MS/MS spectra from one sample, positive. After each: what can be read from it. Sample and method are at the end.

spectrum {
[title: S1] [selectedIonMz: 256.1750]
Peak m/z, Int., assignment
89.064, 10, 
90.064, 4, 
99.045, 4, 
111.042, 3, 
125.069, 4, 
133.086, 33, C6H13O3+ (loss of C4H13NO3)
134.059, 4, 
134.087, 8, 
151.099, 4, 
154.077, 3, 
173.042, 4, 
177.124, 10, 
189.054, 3, 
195.105, 4, 
196.096, 4, 
199.017, 3, 
200.053, 3, 
205.041, 5, 
214.033, 3, 
222.037, 4, 
239.149, 100, C10H23O6+ (loss of NH3)
240.151, 16, 
}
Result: Best ion formula, uncertain: C10H26NO6+. This scan alone may not settle the call. Confidence 0.81. Observed at 0.7 min.
Structure candidates for C10H22O6 [M+NH4]+, most likely first: 0.16 pentaethylene glycol, OCCOCCOCCOCCOCCO; 0.84 none of these

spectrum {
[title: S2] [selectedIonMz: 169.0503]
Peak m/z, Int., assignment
109.029, 11, C6H5O2+ (loss of C2H4O2)
111.005, 7, 
123.033, 8, 
123.121, 5, 
141.054, 44, C7H9O3+ (loss of CO)
142.060, 6, 
151.080, 10, 
152.097, 4, 
169.049, 100, C8H9O4+ (precursor)
}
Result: [M+H]+ of C8H8O4; best candidate, uncertain: 2,6-Dimethoxyquinone, COC1=CC(=O)C=C(OC)C1=O. This scan alone may not settle the call. Confidence 0.61. Observed at 1.4 min.
Structure candidates for C8H8O4 [M+H]+, most likely first: 0.61 2,6-Dimethoxyquinone, COC1=CC(=O)C=C(OC)C1=O; 0.07 2,5-Dimethoxy-1,4-benzoquinone, COC1=CC(=O)C(OC)=CC1=O; 0.03 3,5-dimethoxycyclohexa-3,5-diene-1,2-dione, COC1=CC(=O)C(=O)C(OC)=C1; 0.03 4,5-dimethoxycyclohexa-3,5-diene-1,2-dione, COC1=CC(=O)C(=O)C=C1OC; 0.26 none of these

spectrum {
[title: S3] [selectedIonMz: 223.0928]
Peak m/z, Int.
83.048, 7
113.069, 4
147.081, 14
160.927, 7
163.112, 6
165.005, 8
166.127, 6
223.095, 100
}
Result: Best ion formula, uncertain: C10H16NaO4+. This scan alone may not settle the call. Observed at 1.2 min.

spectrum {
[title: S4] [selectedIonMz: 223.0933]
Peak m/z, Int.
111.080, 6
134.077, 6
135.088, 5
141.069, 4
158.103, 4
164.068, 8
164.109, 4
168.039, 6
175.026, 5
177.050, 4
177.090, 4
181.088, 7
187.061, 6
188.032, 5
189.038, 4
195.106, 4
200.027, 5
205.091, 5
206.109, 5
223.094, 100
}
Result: Best ion formula, uncertain: C10H16NaO4+. This scan alone may not settle the call. Observed at 1.3 min.

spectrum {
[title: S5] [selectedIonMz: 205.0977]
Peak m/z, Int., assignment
97.031, 5, 
114.053, 3, 
115.058, 9, 
118.066, 9, 
132.081, 8, C9H10N+ (loss of C2H3NO2)
137.060, 5, C8H9O2+ (loss of C3H4N2)
140.039, 4, 
142.125, 3, 
144.061, 4, 
144.081, 4, C10H10N+ (loss of CH3NO2)
145.101, 4, 
146.057, 17, 
147.071, 4, 
148.059, 3, 
158.056, 4, 
159.082, 3, 
170.058, 11, 
186.072, 4, 
187.088, 3, 
188.070, 100, C11H10NO2+ (loss of NH3)
189.075, 7, 
205.095, 13, C11H13N2O2+ (precursor)
}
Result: [M+H]+ of C11H12N2O2, probably Tryptophan, NC(Cc1c[nH]c2ccccc12)C(=O)O. Likely class: Indoles and derivatives. This scan alone may not settle the call. Confidence 0.87. Observed at 0.8 min.
Structure candidates for C11H12N2O2 [M+H]+, most likely first: 0.87 Tryptophan, NC(Cc1c[nH]c2ccccc12)C(=O)O; 0.13 none of these

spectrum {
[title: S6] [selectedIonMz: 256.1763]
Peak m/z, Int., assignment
84.045, 3, 
89.059, 11, C4H9O2+ (loss of C6H17NO4)
90.058, 2, 
107.070, 3, 
130.051, 3, 
133.086, 19, C6H13O3+ (loss of C4H13NO3)
139.975, 2, 
141.077, 3, 
151.097, 2, 
152.069, 2, 
171.133, 3, 
177.112, 17, C8H17O4+ (loss of C2H9NO2)
195.116, 3, 
236.044, 3, 
239.148, 100, C10H23O6+ (loss of NH3)
240.154, 21, 
}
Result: [M+NH4]+ of C10H22O6, probably pentaethylene glycol, OCCOCCOCCOCCOCCO. Likely class: Organooxygen compounds. Confidence 0.89. Observed at 0.7 min.
Structure candidates for C10H22O6 [M+NH4]+, most likely first: 0.89 pentaethylene glycol, OCCOCCOCCOCCOCCO; 0.11 none of these

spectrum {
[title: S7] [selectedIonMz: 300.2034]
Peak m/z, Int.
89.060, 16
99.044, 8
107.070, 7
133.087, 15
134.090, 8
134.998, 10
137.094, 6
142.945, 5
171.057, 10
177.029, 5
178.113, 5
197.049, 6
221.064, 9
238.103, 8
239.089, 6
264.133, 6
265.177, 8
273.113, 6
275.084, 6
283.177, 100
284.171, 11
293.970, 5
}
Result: Losses from the precursor: NH3 to 283.177. Low-mass fragments fit 107.070 C4H11O3+, 99.044 C5H7O2+. Observed at 1.3 min.

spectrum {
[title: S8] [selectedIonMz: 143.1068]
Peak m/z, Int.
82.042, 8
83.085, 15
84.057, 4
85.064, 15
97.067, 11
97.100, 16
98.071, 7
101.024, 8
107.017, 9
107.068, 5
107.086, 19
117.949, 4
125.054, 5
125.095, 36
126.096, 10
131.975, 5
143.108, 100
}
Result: The ion is C8H15O2+. This scan alone may not settle the call. Observed at 0.8 min.

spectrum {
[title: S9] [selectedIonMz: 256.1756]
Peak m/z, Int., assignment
84.081, 3, 
89.060, 34, C4H9O2+ (loss of C6H17NO4)
91.054, 3, 
101.060, 3, 
116.031, 5, 
122.094, 4, 
127.022, 3, 
133.086, 29, C6H13O3+ (loss of C4H13NO3)
134.090, 8, 
139.073, 3, 
152.069, 3, 
177.113, 4, 
180.052, 5, 
185.131, 3, 
195.108, 3, 
196.111, 3, 
198.107, 3, 
202.000, 2, 
221.121, 4, 
239.150, 100, C10H23O6+ (loss of NH3)
239.918, 3, 
240.152, 12, 
}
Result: Best ion formula, uncertain: C10H26NO6+. This scan alone may not settle the call. Confidence 0.81. Observed at 0.7 min.
Structure candidates for C10H22O6 [M+NH4]+, most likely first: 0.16 pentaethylene glycol, OCCOCCOCCOCCOCCO; 0.84 none of these

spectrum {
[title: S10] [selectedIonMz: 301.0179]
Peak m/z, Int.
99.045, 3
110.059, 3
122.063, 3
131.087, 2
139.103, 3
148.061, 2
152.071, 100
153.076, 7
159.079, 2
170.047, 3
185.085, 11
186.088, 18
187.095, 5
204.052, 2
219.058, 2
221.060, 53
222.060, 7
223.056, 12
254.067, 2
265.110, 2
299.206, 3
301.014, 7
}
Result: Losses from the precursor: SO3 to 221.060. Observed at 0.7 min.

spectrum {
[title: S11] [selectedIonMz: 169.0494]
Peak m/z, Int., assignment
109.029, 18, C6H5O2+ (loss of C2H4O2)
119.951, 7, 
126.030, 5, 
128.990, 10, 
138.048, 6, 
141.054, 41, C7H9O3+ (loss of CO)
141.091, 6, 
151.056, 6, 
152.091, 8, 
160.057, 7, 
169.050, 100, C8H9O4+ (precursor)
}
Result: [M+H]+ of C8H8O4; best candidate, uncertain: 2,6-Dimethoxyquinone, COC1=CC(=O)C=C(OC)C1=O. Confidence 0.61. Observed at 1.4 min.
Structure candidates for C8H8O4 [M+H]+, most likely first: 0.61 2,6-Dimethoxyquinone, COC1=CC(=O)C=C(OC)C1=O; 0.06 (4-methoxy-6-oxocyclohexa-1,3-dien-1-yl) formate, COC1=CC=C(OC=O)C(=O)C1; 0.05 3-methoxy-6-methylcyclohex-5-ene-1,2,4-trione, COC1C(=O)C=C(C)C(=O)C1=O; 0.28 none of these

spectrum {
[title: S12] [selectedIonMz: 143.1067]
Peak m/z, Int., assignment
85.063, 32, 
97.101, 11, C7H13+ (loss of CH2O2)
107.085, 24, C8H11+ (loss of 2 H2O)
112.989, 6, 
120.059, 7, 
124.043, 7, 
124.940, 5, 
124.955, 5, 
125.095, 85, C8H13O+ (loss of H2O)
143.107, 100, C8H15O2+ (precursor)
}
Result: Likely formula C8H14O2 ([M+H]+, ion C8H15O2+). This scan alone may not settle the call. Confidence 0.79. Observed at 0.8 min.
Structure candidates for C8H14O2 [M+H]+, most likely first: 0.11 gamma-Octanolactone, CCCCC1CCC(=O)O1; 0.04 4,6-dimethyloxepan-2-one, CC1COC(=O)CC(C)C1; 0.03 2,2,5,5-tetramethyloxolan-3-one, CC1(C)CC(=O)C(C)(C)O1; 0.03 4-hydroxy-6-methylhept-3-en-2-one, CC(=O)C=C(O)CC(C)C; 0.79 none of these

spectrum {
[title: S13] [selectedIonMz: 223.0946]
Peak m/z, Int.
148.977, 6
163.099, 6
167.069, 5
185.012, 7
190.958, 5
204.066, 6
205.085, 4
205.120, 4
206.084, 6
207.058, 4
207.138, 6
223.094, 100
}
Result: Best ion formula, uncertain: C10H16NaO4+. This scan alone may not settle the call. Observed at 1.3 min.

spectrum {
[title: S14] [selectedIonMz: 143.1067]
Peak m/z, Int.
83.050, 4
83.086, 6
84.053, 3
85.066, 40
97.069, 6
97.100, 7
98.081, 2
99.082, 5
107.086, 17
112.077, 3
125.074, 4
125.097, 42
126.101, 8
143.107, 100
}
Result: The ion is C8H15O2+. This scan alone may not settle the call. Observed at 0.9 min.

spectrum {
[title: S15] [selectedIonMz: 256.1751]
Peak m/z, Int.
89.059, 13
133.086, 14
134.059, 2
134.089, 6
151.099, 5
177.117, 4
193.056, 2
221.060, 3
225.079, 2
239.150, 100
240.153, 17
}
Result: The ion is C10H26NO6+. Observed at 0.7 min.

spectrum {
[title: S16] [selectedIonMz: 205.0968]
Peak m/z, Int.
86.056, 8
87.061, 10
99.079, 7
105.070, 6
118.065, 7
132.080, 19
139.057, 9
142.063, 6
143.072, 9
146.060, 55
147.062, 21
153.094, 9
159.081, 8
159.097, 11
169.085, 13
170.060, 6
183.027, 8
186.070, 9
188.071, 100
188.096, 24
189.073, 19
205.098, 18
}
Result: The ion is C11H13N2O2+. This scan alone may not settle the call. Observed at 0.8 min.

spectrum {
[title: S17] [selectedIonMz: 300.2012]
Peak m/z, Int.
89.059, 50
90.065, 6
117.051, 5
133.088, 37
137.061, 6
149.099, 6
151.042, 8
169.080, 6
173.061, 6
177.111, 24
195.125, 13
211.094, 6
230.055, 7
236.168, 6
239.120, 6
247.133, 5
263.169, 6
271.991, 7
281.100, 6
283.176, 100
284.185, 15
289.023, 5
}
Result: Best ion formula, uncertain: C12H30NO7+. Observed at 1.3 min.

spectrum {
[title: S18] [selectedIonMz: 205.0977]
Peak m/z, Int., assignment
81.068, 9, 
86.059, 6, C4H8NO+ (loss of C7H5NO)
118.058, 10, 
123.087, 7, 
133.085, 6, 
141.087, 5, 
143.079, 9, 
145.078, 9, 
146.058, 21, 
159.095, 5, 
169.084, 6, 
169.126, 7, 
171.035, 5, 
178.039, 10, 
187.021, 6, 
187.093, 12, 
188.016, 5, 
188.071, 100, C11H10NO2+ (loss of NH3)
189.076, 5, 
205.098, 8, C11H13N2O2+ (precursor)
}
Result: Likely formula C11H12N2O2 ([M+H]+, ion C11H13N2O2+). This scan alone may not settle the call. Confidence 0.85. Observed at 0.8 min.
Structure candidates for C11H12N2O2 [M+H]+, most likely first: 0.13 2-(1H-indol-3-ylmethylamino)acetic acid, O=C(O)CNCc1c[nH]c2ccccc12; 0.11 Tryptophan, NC(Cc1c[nH]c2ccccc12)C(=O)O; 0.76 none of these

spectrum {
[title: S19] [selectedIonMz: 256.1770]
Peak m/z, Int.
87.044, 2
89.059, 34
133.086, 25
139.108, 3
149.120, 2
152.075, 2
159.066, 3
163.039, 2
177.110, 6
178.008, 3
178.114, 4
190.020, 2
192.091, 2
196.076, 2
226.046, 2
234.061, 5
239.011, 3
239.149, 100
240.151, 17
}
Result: Losses from the precursor: NH3 to 239.149. Observed at 0.7 min.

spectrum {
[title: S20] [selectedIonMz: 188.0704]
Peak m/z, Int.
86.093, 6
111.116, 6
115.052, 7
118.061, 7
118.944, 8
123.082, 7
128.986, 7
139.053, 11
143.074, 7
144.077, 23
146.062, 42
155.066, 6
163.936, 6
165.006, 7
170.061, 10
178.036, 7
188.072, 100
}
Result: The ion is C11H10NO2+. Observed at 0.9 min.

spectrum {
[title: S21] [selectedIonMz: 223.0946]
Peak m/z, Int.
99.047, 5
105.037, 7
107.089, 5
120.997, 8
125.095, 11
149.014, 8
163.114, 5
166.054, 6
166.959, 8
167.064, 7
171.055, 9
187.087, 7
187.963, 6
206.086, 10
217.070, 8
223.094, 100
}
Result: Best ion formula, uncertain: C10H16NaO4+. This scan alone may not settle the call. Observed at 1.2 min.

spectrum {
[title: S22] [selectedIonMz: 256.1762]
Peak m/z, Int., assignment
87.045, 3, 
89.059, 21, C4H9O2+ (loss of C6H17NO4)
111.112, 2, 
113.025, 2, 
133.086, 24, C6H13O3+ (loss of C4H13NO3)
134.094, 3, 
151.099, 4, 
160.118, 2, 
177.112, 11, C8H17O4+ (loss of C2H9NO2)
180.140, 3, 
195.125, 4, 
198.061, 2, 
206.998, 2, 
239.099, 2, 
239.149, 100, C10H23O6+ (loss of NH3)
240.157, 14, 
256.175, 2, C10H26NO6+ (precursor)
}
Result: [M+NH4]+ of C10H22O6, probably pentaethylene glycol, OCCOCCOCCOCCOCCO. Likely class: Organooxygen compounds. Confidence 0.87. Observed at 0.7 min.
Structure candidates for C10H22O6 [M+NH4]+, most likely first: 0.87 pentaethylene glycol, OCCOCCOCCOCCOCCO; 0.13 none of these
